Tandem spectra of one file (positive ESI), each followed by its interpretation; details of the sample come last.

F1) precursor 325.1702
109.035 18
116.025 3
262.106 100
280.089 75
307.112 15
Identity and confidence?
Ion formula probably C20H22FN2O+. Some main peaks are unassigned, so the spectrum may be mixed. tR 3.1 min.

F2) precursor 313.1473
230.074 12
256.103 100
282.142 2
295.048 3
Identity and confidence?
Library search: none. Ranked ion formulas (unconfirmed): C17H21N4S+ 0.40. tR 3.5 min.

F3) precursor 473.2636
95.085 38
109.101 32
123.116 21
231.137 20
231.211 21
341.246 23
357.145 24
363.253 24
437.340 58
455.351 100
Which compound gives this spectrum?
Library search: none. No confident formula. Fragments with one fitting formula: 123.116 C9H15+, 109.101 C8H13+, 95.085 C7H11+. tR 4.2 min.

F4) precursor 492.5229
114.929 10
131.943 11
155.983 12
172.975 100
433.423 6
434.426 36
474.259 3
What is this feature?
Reads as inorganic or metal-containing ion. Estimated probability 0.65. tR 10.4 min.

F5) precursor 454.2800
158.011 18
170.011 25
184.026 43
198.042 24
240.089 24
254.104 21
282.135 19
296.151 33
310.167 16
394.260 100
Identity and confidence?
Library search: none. No confident formula. Losses from the precursor: C2H4O2 to 394.260. tR 13.9 min.

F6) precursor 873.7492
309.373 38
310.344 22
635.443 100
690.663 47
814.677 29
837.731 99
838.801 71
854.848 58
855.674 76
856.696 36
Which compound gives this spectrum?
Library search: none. No confident formula. Losses from the precursor: 2 H2O to 837.731, C3H9N to 814.677. tR 24.2 min.

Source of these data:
Sample origin: Homo sapiens
Instrument: LTQ Velos ETD
Material: blood plasma
Method: LC-MS/MS lipidomics positive mode
Clinical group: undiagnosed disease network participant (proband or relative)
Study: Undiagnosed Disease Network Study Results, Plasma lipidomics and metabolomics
